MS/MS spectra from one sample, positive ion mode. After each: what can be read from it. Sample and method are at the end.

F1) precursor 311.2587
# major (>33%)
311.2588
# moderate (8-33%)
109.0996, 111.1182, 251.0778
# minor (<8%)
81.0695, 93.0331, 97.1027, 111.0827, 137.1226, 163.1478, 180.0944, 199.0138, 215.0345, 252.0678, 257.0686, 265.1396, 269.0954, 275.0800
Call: Best ion formula, uncertain: C19H35O3+. May be an in-source fragment. Retention 429 s.

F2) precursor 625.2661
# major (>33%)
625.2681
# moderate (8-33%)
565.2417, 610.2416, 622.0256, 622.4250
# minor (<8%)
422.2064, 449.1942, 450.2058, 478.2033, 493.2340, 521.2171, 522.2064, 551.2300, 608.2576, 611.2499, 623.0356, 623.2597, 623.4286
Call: The ion is C35H37N4O7+. This scan alone may not settle the call. Retention 426 s.
Fragment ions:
  m/z 625.2681 C35H37N4O7+ precursor
  m/z 611.2499 C34H35N4O7+ (loss of CH2)
  m/z 610.2416 C34H34N4O7+•
  m/z 551.2300 C32H31N4O5+ (loss of C3H6O2)
  m/z 522.2064 C34H26N4O2+•
  m/z 521.2171 C31H29N4O4+
  m/z 493.2340 C28H33N2O6+
  m/z 478.2033 C31H28NO4+
  m/z 450.2058 C30H28NO3+
  m/z 449.1942 C25H27N3O5+•
  m/z 422.2064 C24H28N3O4+

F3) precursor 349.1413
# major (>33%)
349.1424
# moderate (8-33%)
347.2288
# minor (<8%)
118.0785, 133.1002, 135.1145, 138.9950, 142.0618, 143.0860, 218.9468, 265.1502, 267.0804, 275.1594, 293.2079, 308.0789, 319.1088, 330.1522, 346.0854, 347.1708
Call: Best ion formula, uncertain: C20H22NaO4+. This scan alone may not settle the call. Retention 425 s.

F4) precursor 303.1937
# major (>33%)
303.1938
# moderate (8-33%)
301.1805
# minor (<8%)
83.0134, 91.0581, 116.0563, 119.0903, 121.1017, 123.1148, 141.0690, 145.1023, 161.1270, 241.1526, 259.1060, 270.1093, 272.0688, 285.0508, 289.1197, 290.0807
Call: Best ion formula, uncertain: C17H28NaO3+. This scan alone may not settle the call. Retention 439 s.

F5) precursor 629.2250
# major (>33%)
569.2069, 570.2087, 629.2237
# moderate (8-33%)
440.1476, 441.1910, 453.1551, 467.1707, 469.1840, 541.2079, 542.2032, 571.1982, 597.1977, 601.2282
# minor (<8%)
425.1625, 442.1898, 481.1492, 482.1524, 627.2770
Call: Precursor loses CH4O to 597.1977, C6H10O5 to 467.1707. Retention 431 s.

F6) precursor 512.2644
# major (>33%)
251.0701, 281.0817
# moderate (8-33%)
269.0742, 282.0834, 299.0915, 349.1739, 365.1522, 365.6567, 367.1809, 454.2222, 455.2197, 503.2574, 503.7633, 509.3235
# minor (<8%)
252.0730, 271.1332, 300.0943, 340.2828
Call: Best ion formula, uncertain: C29H38NO7+. Retention 442 s.
Fragment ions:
  m/z 454.2222 C26H32NO6+ (loss of C3H6O)
  m/z 299.0915 C17H15O5+
  m/z 281.0817 C17H13O4+
  m/z 271.1332 C17H19O3+
  m/z 251.0701 C16H11O3+

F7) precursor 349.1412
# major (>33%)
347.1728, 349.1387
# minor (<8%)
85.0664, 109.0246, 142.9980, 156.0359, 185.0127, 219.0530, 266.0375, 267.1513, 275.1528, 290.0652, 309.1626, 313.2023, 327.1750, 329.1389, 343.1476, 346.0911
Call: By mass alone: 142.9980 C5H3O5+. Retention 424 s.

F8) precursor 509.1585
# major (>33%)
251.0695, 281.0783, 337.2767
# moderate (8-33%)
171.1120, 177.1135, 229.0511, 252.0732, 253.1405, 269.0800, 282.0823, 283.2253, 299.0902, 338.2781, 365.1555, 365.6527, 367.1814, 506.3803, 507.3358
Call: Best ion formula, uncertain: C29H26NaO7+. This scan alone may not settle the call. Retention 434 s.

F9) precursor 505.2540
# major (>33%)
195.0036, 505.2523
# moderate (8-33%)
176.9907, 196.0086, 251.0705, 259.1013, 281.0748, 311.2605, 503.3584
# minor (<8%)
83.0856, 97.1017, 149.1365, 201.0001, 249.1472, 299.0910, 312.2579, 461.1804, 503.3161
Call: Likely the lipid LPG 16:1 (C22H43O9P, [M+Na]+). Retention 428 s.
Fragment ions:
  m/z 505.2523 C22H43NaO9P+ precursor
  m/z 195.0036 C3H9NaO6P+
  m/z 97.1017 C7H13+
  m/z 83.0856 C6H11+

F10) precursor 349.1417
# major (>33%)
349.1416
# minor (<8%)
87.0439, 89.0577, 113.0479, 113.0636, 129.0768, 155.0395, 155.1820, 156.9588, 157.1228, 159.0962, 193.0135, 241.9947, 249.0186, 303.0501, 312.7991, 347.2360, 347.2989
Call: Best ion formula, uncertain: C20H22NaO4+. This scan alone may not settle the call. Retention 431 s.

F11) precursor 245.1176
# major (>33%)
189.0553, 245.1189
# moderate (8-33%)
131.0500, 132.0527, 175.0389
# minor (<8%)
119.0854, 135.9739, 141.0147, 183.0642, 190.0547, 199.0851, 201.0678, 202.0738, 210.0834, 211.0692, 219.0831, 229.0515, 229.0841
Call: [M+H]+ of C15H16O3; best candidate, uncertain: Osthole, COc1ccc2ccc(=O)oc2c1CC=C(C)C. Class: Coumarins and derivatives. Retention 433 s.
Fragment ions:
  m/z 245.1189 C15H17O3+ precursor
  m/z 189.0553 C11H9O3+ (loss of C4H8)
  m/z 175.0389 C10H7O3+ (loss of C5H10)
  m/z 131.0500 C9H7O+
  m/z 119.0854 C9H11+
Structure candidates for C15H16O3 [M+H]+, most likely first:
  0.57 Osthole, COc1ccc2ccc(=O)oc2c1CC=C(C)C
  0.43 something else

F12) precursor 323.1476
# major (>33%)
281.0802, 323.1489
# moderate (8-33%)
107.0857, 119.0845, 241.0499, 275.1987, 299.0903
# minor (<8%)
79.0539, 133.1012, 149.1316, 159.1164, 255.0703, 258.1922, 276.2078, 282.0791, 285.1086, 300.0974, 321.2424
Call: By mass alone: 159.1164 C12H15+, 133.1012 C10H13+, 107.0857 C8H11+, 79.0539 C6H7+. Retention 441 s.

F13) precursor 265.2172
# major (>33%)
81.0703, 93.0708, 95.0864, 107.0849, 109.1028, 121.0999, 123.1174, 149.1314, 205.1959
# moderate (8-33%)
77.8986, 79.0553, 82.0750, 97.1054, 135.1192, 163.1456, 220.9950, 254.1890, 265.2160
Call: Best ion formula, uncertain: C17H29O2+. This scan alone may not settle the call. Retention 430 s.

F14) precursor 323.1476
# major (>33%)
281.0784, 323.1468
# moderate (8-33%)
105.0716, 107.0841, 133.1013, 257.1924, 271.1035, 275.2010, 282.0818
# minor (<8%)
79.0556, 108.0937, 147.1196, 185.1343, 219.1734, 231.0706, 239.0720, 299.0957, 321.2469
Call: By mass alone: 133.1013 C10H13+. Retention 441 s.

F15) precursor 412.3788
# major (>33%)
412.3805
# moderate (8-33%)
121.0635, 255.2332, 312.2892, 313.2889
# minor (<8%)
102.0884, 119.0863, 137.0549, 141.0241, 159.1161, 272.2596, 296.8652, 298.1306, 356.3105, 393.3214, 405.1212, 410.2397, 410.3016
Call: Best ion formula, uncertain: C25H50NO3+. Retention 433 s.
Fragment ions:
  m/z 412.3805 C25H50NO3+ precursor
  m/z 313.2889 C23H37+ (loss of C2H13NO3)
  m/z 312.2892 C19H38NO2+
  m/z 272.2596 C16H34NO2+
  m/z 159.1161 C12H15+
  m/z 119.0863 C9H11+

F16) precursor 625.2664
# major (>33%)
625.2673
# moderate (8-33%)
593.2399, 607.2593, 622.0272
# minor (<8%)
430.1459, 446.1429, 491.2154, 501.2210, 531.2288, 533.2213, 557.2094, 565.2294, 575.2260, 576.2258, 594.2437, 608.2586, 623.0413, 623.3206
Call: C35H37N4O7+; most likely C35H36N4O7 as [M+H]+. No structure assigned. Retention 436 s.

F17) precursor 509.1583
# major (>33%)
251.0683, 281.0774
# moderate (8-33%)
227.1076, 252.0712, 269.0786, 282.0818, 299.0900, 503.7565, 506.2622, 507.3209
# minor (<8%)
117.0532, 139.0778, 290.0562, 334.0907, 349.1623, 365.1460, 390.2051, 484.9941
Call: Best ion formula, uncertain: C29H26NaO7+. This scan alone may not settle the call. Retention 432 s.

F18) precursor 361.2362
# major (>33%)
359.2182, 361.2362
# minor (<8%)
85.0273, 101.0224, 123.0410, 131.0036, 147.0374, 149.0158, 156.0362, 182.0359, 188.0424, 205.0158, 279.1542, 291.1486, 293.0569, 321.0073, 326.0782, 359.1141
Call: Best ion formula, uncertain: C20H34NaO4+. This scan alone may not settle the call. Retention 425 s.

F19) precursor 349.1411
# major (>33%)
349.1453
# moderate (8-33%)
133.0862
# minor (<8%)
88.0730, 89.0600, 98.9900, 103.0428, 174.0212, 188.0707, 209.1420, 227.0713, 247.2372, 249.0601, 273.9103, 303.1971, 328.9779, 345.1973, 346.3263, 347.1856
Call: By mass alone: 133.0862 C6H13O3+, 89.0600 C4H9O2+. Retention 431 s.

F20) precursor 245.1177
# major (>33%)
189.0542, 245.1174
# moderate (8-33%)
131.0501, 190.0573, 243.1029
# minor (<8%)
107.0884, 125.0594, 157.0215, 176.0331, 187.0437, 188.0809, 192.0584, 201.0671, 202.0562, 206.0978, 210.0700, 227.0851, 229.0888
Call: [M+H]+ of C15H16O3; a weak lead is Osthole, COc1ccc2ccc(=O)oc2c1CC=C(C)C or something close to it. Class: Coumarins and derivatives. Retention 435 s.
Fragment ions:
  m/z 245.1174 C15H17O3+ precursor
  m/z 189.0542 C11H9O3+ (loss of C4H8)
  m/z 131.0501 C9H7O+
  m/z 125.0594 C7H9O2+
Structure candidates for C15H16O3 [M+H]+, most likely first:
  0.34 Osthole, COc1ccc2ccc(=O)oc2c1CC=C(C)C
  0.07 Terrecoumarin C, CC(C)=CCc1c(O)ccc2c(=O)oc(C)cc12
  0.05 7-methoxy-8-pent-2-enylchromen-2-one, CCC=CCc1c(OC)ccc2ccc(=O)oc12
  0.04 7-methoxy-8-(3-methylbut-3-enyl)chromen-2-one, C=C(C)CCc1c(OC)ccc2ccc(=O)oc12
  0.50 something else

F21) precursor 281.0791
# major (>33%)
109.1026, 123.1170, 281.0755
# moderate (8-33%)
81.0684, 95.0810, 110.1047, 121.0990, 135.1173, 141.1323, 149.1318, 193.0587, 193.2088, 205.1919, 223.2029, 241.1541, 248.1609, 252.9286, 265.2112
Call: By mass alone: 123.1170 C9H15+. Retention 423 s.

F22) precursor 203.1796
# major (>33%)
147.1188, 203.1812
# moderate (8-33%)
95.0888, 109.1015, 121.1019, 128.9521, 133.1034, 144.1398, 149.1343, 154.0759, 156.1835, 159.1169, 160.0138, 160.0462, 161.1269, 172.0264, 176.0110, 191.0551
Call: By mass alone: 159.1169 C12H15+, 121.1019 C9H13+, 109.1015 C8H13+. Retention 427 s.

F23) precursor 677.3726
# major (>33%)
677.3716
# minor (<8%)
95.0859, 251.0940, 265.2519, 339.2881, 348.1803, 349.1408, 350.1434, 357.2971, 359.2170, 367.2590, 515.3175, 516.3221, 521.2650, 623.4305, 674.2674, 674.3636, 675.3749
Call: Best ion formula, uncertain: C31H58NaO14+. This scan alone may not settle the call. Retention 424 s.

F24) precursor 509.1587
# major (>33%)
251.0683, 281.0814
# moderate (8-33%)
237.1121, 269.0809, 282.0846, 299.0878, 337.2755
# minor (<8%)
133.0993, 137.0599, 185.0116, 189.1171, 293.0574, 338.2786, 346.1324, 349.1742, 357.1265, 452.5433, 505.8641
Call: C29H26NaO7+; most likely C29H26O7 as [M+Na]+. No structure assigned. This scan alone may not settle the call. Retention 435 s.
Fragment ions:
  m/z 293.0574 C19H10NaO2+
  m/z 281.0814 C17H13O4+
  m/z 269.0809 C16H13O4+
  m/z 251.0683 C14H12NaO3+
  m/z 237.1121 C13H17O4+
  m/z 137.0599 C8H9O2+

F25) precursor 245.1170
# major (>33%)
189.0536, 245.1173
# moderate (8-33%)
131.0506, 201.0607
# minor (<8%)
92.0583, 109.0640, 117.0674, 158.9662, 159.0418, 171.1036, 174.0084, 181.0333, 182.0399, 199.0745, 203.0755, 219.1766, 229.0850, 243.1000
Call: The ion is C15H17O3+. Retention 434 s.

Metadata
Sample origin: Citrus sinensis
Mass spectrometer: maXis 4G
Preparation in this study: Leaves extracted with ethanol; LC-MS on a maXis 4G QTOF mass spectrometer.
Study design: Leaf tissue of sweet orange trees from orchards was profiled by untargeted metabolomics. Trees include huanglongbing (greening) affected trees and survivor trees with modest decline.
Extract: ethanol
Method: maXis 4G LC-MS
Material: leaf
Study: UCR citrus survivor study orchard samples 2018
